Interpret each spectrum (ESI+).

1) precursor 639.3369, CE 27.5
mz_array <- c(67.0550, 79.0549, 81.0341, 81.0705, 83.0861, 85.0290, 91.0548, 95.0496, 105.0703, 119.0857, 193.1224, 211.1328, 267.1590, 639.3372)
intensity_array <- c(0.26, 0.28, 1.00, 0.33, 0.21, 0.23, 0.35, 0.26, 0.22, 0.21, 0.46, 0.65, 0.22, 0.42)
annotation <- c("C5H7+", "C6H7+", "C5H5O+", "C6H9+", "C6H11+", "C4H5O2+", "C7H7+", "C6H7O+", "C8H9+", "C9H11+", "C12H17O2+", "C12H19O3+", "C15H23O4+", "precursor")
Best ion formula, uncertain: C33H51O12+. (p = 0.81).

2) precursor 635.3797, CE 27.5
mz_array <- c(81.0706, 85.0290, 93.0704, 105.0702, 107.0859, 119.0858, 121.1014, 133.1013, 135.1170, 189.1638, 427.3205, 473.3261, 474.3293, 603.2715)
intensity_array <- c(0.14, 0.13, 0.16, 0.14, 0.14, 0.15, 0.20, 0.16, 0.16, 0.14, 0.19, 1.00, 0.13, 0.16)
annotation <- c("C6H9+", "C4H5O2+", "C7H9+", "C8H9+", "C8H11+", "C9H11+", "C9H13+", "C10H13+", "C10H15+", "C14H21+", "C28H43O3+", "C29H45O5+", NA, NA)
Best ion formula, uncertain: C35H55O10+. (p = 0.84).

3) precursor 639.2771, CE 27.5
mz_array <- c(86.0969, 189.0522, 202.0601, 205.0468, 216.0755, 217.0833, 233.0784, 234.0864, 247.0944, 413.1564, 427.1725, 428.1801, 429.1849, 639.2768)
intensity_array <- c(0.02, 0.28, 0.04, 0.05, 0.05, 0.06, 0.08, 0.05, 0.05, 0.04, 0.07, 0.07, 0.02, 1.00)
Small ions: 86.0969 C5H12N+.

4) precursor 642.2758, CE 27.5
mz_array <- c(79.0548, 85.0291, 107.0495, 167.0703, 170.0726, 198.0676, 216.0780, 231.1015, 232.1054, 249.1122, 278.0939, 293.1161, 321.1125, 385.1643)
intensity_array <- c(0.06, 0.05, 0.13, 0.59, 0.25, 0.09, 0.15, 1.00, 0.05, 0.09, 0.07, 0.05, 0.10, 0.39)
annotation <- c("C6H7+", "C4H5O2+", "C7H7O+", "C9H11O3+", "C12H10O+•", NA, "C13H12O3+•", "C14H15O3+", NA, "C14H17O4+", NA, NA, "C20H17O4+", "C22H25O6+")
Likely formula C30H40O14 ([M+NH4]+, ion C30H44NO14+). (p = 0.75).
Structure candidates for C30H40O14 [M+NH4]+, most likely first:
  0.29 COc1cc(CC2COC(c3cc(OC)c(OC4OC(CO)C(O)C(O)C4O)c(OC)c3)C2COC(C)=O)cc(OC)c1O
  0.71 something else

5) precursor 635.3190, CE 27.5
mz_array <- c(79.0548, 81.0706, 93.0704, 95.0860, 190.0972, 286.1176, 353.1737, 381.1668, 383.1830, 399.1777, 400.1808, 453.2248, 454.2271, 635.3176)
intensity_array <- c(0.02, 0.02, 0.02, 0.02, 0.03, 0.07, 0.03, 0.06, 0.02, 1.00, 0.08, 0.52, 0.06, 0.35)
No confident match or formula.

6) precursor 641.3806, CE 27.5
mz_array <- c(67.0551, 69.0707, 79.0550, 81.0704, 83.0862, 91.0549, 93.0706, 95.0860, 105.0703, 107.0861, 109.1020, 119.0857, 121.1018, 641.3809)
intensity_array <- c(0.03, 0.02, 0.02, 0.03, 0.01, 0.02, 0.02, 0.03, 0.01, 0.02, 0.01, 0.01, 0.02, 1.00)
Small ions: 121.1018 C9H13+, 119.0857 C9H11+, 107.0861 C8H11+, 105.0703 C8H9+, 95.0860 C7H11+, 91.0549 C7H7+, 83.0862 C6H11+, 81.0704 C6H9+. Possible markers: 91.0549 (benzyl or tropylium).

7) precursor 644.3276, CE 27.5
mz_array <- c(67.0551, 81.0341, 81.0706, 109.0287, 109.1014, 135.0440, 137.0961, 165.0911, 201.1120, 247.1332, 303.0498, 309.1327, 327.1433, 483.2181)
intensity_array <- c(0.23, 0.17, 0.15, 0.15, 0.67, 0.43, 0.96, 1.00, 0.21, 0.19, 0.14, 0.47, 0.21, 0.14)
annotation <- c("C5H7+", "C5H5O+", "C6H9+", "C6H5O2+", "C8H13+", "C8H7O2+", "C9H13O+", "C10H13O2+", "C10H17O4+", "C15H19O3+", "C15H11O7+", "C16H21O6+", "C16H23O7+", NA)
Best ion formula, uncertain: C31H50NO13+. (p = 0.83).

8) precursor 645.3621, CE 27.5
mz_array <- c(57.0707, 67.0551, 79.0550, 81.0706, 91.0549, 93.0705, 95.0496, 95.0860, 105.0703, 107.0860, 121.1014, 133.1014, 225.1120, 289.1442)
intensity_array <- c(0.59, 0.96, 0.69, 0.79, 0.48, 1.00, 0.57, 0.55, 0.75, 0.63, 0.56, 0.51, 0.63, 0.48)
annotation <- c("C4H9+", "C5H7+", "C6H7+", "C6H9+", "C7H7+", "C7H9+", "C6H7O+", "C7H11+", "C8H9+", "C8H11+", "C9H13+", "C10H13+", "C12H17O4+", "C17H21O4+")
Best ion formula, uncertain: C36H53O10+. (p = 0.80).

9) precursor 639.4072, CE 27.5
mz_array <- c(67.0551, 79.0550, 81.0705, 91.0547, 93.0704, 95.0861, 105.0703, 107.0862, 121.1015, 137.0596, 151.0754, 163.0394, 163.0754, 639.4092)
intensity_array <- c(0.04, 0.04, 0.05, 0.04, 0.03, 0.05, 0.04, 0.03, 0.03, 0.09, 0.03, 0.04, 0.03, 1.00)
Small ions: 121.1015 C9H13+, 107.0862 C8H11+, 105.0703 C8H9+, 95.0861 C7H11+, 93.0704 C7H9+, 91.0547 C7H7+, 81.0705 C6H9+. Possible markers: 91.0547 (benzyl or tropylium). Formula candidates: C39H59O5S+ (score 0.13, explains 89%); C33H60NaO10+ (score 0.13, explains 89%).

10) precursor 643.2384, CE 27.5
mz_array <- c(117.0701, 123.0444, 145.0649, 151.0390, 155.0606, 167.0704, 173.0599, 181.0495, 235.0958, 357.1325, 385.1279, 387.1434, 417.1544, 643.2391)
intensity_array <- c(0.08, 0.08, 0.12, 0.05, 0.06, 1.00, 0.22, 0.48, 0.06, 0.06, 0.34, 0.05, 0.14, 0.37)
annotation <- c("C9H9+", "C7H7O2+", "C10H9O+", "C8H7O3+", NA, "C9H11O3+", "C11H9O2+", "C9H9O4+", "C13H15O4+", "C20H21O6+", "C21H21O7+", "C21H23O7+", "C22H25O8+", "precursor")
Likely formula C33H38O13 ([M+H]+, ion C33H39O13+). (p = 0.74).

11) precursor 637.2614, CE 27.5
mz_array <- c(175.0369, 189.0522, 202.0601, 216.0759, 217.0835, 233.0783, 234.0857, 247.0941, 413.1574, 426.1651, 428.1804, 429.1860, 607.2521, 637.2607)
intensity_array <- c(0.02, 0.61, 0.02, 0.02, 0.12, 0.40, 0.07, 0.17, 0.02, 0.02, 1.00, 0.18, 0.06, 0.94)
annotation <- c(NA, "C9H10NaO3+", NA, NA, "C11H14NaO3+", "C11H14NaO4+", NA, "C12H16NaO4+", NA, NA, "C22H29NaO7+•", NA, "C32H40NaO10+ loss of CH2O", "precursor")
Best ion formula, uncertain: C33H42NaO11+. (p = 0.83).

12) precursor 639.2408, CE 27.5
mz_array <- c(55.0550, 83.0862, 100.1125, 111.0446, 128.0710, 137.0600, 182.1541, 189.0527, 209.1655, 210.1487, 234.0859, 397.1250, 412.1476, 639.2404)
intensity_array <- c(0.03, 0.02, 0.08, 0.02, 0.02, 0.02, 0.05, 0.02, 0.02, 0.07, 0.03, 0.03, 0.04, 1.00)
Small ions: 137.0600 C8H9O2+, 128.0710 C6H10NO2+, 111.0446 C6H7O2+, 100.1125 C6H14N+, 83.0862 C6H11+.

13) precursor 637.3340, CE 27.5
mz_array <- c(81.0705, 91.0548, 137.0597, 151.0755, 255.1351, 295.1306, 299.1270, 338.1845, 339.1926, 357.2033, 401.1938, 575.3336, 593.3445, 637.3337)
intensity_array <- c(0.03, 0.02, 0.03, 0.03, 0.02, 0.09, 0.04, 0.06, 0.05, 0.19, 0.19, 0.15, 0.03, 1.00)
annotation <- c("C6H9+", "C7H7+", "C8H9O2+", "C9H11O2+", "C15H20NaO2+", "C17H20NaO3+", NA, "C20H27NaO3+•", "C20H28NaO3+", "C20H30NaO4+", "C21H30NaO6+", "C34H48NaO6+ loss of CH2O3", "C34H50NaO7+ loss of CO2", "precursor")
Best ion formula, uncertain: C35H50NaO9+. (p = 0.58).

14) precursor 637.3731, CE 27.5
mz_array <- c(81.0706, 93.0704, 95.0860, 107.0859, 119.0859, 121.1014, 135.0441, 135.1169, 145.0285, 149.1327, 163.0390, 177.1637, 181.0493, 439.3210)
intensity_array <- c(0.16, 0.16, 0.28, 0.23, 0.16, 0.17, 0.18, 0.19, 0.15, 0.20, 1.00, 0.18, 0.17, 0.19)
annotation <- c("C6H9+", "C7H9+", "C7H11+", "C8H11+", "C9H11+", "C9H13+", "C8H7O2+", "C10H15+", "C9H5O2+", "C11H17+", "C9H7O3+", "C13H21+", "C9H9O4+", "C29H43O3+")
Best ion formula, uncertain: C38H53O8+. (p = 0.83).

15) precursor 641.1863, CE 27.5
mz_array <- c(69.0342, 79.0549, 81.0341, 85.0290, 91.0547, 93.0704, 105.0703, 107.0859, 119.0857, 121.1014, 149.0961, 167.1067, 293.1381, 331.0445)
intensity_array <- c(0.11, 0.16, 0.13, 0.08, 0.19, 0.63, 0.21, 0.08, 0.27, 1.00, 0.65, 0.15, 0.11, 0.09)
annotation <- c("C4H5O+", "C6H7+", "C5H5O+", "C4H5O2+", "C7H7+", "C7H9+", "C8H9+", "C8H11+", "C9H11+", "C9H13+", "C10H13O+", "C10H15O2+", "C16H21O5+", "C16H11O8+")
Best ion formula, uncertain: C32H33O14+. (p = 0.58).

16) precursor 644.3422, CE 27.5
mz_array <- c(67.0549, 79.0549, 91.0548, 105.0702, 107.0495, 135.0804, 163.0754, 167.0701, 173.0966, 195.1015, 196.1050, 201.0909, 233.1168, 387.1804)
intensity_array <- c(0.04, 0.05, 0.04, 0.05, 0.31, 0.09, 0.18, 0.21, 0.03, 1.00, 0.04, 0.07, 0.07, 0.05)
Small ions: 135.0804 C9H11O+, 107.0495 C7H7O+. Formula candidates: C35H50NO10+ (score 0.46, explains 89%).

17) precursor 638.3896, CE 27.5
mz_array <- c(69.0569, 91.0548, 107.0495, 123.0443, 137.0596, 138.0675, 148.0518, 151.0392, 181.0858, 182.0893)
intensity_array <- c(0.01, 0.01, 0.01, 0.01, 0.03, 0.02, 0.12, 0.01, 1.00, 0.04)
Formula candidates: C34H56NO10+ (score 0.74, explains 92%).

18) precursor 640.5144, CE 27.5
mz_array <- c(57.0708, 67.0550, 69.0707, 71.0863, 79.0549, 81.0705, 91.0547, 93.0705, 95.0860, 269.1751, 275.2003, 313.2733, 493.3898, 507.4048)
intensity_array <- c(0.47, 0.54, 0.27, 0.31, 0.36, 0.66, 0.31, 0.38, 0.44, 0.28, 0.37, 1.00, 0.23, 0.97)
annotation <- c("C4H9+", "C5H7+", "C5H9+", "C5H11+", "C6H7+", "C6H9+", "C7H7+", "C7H9+", "C7H11+", "C15H25O4+", "C18H27O2+", "C19H37O3+", "C30H53O5+", "C31H55O5+")
Likely formula C37H66O7 ([M+NH4]+, ion C37H70NO7+). (p = 0.74).

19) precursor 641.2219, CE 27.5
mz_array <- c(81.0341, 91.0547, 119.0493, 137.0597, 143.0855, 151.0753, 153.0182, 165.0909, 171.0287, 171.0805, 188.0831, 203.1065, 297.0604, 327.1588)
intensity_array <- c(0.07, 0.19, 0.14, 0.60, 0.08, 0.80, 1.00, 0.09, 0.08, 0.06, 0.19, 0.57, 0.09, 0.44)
Formula candidates: C33H37O13+ (score 0.62, explains 95%). Top candidate: [M+H]+ of C33H36O13. If C33H37O13+: fragments: 327.1588 C20H23O4+, 297.0604 C13H13O8+, 203.1065 C13H15O2+, 171.0805 C12H11O+, 171.0287 C7H7O5+, 165.0909 C10H13O2+, 153.0182 C7H5O4+, 151.0753 C9H11O2+, 143.0855 C11H11+, 137.0597 C8H9O2+, 119.0493 C8H7O+, 91.0547 C7H7+, 81.0341 C5H5O+.

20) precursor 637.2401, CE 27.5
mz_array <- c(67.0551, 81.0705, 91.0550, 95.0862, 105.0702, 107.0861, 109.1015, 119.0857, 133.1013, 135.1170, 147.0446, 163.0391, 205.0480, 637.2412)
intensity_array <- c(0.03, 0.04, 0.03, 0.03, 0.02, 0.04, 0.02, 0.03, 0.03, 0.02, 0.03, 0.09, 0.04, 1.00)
Small ions: 135.1170 C10H15+, 133.1013 C10H13+, 119.0857 C9H11+, 109.1015 C8H13+, 107.0861 C8H11+, 105.0702 C8H9+, 95.0862 C7H11+, 81.0705 C6H9+.

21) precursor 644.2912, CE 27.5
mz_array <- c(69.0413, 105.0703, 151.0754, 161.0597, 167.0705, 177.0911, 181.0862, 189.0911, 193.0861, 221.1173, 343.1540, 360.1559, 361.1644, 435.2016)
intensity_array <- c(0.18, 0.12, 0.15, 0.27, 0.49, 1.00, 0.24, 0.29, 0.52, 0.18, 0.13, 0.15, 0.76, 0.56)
annotation <- c(NA, "C8H9+", "C9H11O2+", "C10H9O2+", "C9H11O3+", "C11H13O2+", "C10H13O3+", "C12H13O2+", "C11H13O3+", "C13H17O3+", "C20H23O5+", "C20H24O6+•", "C20H25O6+", "C23H31O8+")
[M+NH4]+ of C30H42O14; a weak lead is COc1cc(C2Oc3c(OC)cc(CCCO)cc3C2COC2OC(CO)C(O)C(O)C2O)cc(OC)c1OC(CO)CO or something close to it. (p = 0.50).

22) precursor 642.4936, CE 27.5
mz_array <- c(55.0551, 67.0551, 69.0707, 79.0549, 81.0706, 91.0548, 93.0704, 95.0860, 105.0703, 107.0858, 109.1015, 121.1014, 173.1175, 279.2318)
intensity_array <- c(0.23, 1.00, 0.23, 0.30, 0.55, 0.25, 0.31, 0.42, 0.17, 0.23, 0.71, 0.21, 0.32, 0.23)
Small ions: 173.1175 C9H17O3+, 121.1014 C9H13+, 109.1015 C8H13+, 107.0858 C8H11+, 105.0703 C8H9+, 95.0860 C7H11+, 93.0704 C7H9+, 91.0548 C7H7+, 81.0706 C6H9+, 79.0549 C6H7+. Possible markers: 91.0548 (benzyl or tropylium).

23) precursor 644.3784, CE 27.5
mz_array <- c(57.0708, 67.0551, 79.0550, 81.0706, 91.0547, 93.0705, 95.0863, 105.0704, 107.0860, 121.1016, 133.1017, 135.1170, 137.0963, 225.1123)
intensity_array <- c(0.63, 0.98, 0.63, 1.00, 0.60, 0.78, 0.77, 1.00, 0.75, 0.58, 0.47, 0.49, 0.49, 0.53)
annotation <- c("C4H9+", "C5H7+", "C6H7+", "C6H9+", "C7H7+", "C7H9+", "C7H11+", "C8H9+", "C8H11+", "C9H13+", "C10H13+", "C10H15+", "C9H13O+", "C12H17O4+")
Best ion formula, uncertain: C36H54NO9+. (p = 0.60).

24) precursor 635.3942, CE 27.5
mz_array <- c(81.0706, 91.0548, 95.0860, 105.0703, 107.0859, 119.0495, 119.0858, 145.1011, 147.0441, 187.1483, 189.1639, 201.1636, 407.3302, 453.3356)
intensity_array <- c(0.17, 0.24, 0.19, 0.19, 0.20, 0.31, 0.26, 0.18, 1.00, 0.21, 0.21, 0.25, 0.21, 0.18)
annotation <- c("C6H9+", "C7H7+", "C7H11+", "C8H9+", "C8H11+", "C8H7O+", "C9H11+", "C11H13+", "C9H7O2+", "C14H19+", "C14H21+", "C15H21+", "C29H43O+", "C30H45O3+")
[M+H]+ of C39H54O7; a weak lead is 3-O-Coumaroylarjunolic acid, CC1(C)CCC2(C(=O)O)CCC3(C)C(=CCC4C5(C)CC(O)C(OC(=O)C=Cc6ccc(O)cc6)C(C)(CO)C5CCC43C)C2C1 or something close to it. (p = 0.51).
Structure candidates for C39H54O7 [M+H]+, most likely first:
  0.17 3-O-trans-p-coumaroyltormentic acid, CC1CCC2(C(=O)O)CCC3(C)C(=CCC4C5(C)CC(O)C(OC(=O)C=Cc6ccc(O)cc6)C(C)(C)C5CCC43C)C2C1(C)O
  0.04 3-O-Coumaroylarjunolic acid, CC1(C)CCC2(C(=O)O)CCC3(C)C(=CCC4C5(C)CC(O)C(OC(=O)C=Cc6ccc(O)cc6)C(C)(CO)C5CCC43C)C2C1
  0.04 CC1(C)CCC2(C(=O)O)CCC3(C)C(=CCC4C5(C)CC(O)C(O)C(C)(COC(=O)C=Cc6ccc(O)cc6)C5CCC43C)C2C1
  0.03 3-O-Coumaroylasiatic acid, CC1CCC2(C(=O)O)CCC3(C)C(=CCC4C5(C)CC(O)C(OC(=O)C=Cc6ccc(O)cc6)C(C)(CO)C5CCC43C)C2C1C
  0.72 something else

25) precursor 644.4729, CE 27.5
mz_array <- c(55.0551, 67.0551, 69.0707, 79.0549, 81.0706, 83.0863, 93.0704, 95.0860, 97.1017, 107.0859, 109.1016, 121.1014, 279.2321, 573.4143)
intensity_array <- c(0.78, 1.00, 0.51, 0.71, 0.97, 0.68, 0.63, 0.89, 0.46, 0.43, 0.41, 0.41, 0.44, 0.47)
annotation <- c("C4H7+", "C5H7+", "C5H9+", "C6H7+", "C6H9+", "C6H11+", "C7H9+", "C7H11+", "C7H13+", "C8H11+", "C8H13+", "C9H13+", "C18H31O2+", "C35H57O6+ loss of H9NO3")
Best ion formula, uncertain: C35H66NO9+. (p = 0.84).

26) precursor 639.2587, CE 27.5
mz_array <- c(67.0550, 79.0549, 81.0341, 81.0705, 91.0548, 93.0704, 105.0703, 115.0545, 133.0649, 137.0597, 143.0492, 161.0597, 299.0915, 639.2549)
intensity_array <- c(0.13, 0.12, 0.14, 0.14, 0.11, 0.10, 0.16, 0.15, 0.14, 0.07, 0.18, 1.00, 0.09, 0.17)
Formula candidates: C38H39O9+ (score 0.55, explains 88%). Top candidate: [M+H]+ of C38H38O9. If C38H39O9+: main product ions: 299.0915 C17H15O5+, 161.0597 C10H9O2+, 143.0492 C10H7O+, 137.0597 C8H9O2+, 133.0649 C9H9O+, 115.0545 C9H7+, 105.0703 C8H9+, 93.0704 C7H9+, 91.0548 C7H7+, 81.0705 C6H9+, 81.0341 C5H5O+, 79.0549 C6H7+, 67.0550 C5H7+.

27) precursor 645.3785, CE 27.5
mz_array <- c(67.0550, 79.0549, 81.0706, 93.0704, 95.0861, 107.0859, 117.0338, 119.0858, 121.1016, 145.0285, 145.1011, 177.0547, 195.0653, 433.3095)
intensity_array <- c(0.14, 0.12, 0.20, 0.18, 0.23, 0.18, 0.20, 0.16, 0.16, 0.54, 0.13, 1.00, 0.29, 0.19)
annotation <- c("C5H7+", "C6H7+", "C6H9+", "C7H9+", "C7H11+", "C8H11+", "C8H5O+", "C9H11+", "C9H13+", "C9H5O2+", "C11H13+", "C10H9O3+", "C10H11O4+", "C30H41O2+")
Best ion formula, uncertain: C40H53O7+. (p = 0.58).

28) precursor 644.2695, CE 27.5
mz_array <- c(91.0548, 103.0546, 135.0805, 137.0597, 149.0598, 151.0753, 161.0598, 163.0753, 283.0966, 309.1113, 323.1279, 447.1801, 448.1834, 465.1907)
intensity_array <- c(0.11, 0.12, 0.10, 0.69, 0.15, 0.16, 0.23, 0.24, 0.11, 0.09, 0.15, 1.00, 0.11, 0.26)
annotation <- c("C7H7+", "C8H7+", "C9H11O+", "C8H9O2+", "C9H9O2+", "C9H11O2+", "C10H9O2+", "C10H11O2+", "C17H15O4+", NA, "C20H19O4+", "C27H27O6+", NA, "C27H29O7+")
Likely formula C33H38O12 ([M+NH4]+, ion C33H42NO12+). (p = 0.82).

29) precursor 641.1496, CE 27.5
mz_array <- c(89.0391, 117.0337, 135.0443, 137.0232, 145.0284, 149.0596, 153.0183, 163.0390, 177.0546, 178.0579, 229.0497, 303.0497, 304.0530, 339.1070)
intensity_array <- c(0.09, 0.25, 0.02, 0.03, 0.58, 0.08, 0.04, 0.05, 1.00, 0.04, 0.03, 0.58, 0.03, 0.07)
annotation <- c("C7H5+", "C8H5O+", NA, NA, "C9H5O2+", "C9H9O2+", NA, "C9H7O3+", "C10H9O3+", NA, NA, "C15H11O7+", NA, "C16H19O8+")
[M+H]+ of C31H28O15; a weak lead is Quercetin-3-O-(6"-feruloyl)-.beta.-galactopyranoside, COc1cc(C=CC(=O)OCC2OC(Oc3c(-c4ccc(O)c(O)c4)oc4cc(O)cc(O)c4c3=O)C(O)C(O)C2O)ccc1O or something close to it. Class: Flavonoids. (p = 0.52).
Structure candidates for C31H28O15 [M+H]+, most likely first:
  0.15 Quercetin-3-O-(6"-feruloyl)-.beta.-galactopyranoside, COc1cc(C=CC(=O)OCC2OC(Oc3c(-c4ccc(O)c(O)c4)oc4cc(O)cc(O)c4c3=O)C(O)C(O)C2O)ccc1O
  0.85 something else

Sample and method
Study organism: Callistemon rigidus
MS platform: Q Exactive
Project: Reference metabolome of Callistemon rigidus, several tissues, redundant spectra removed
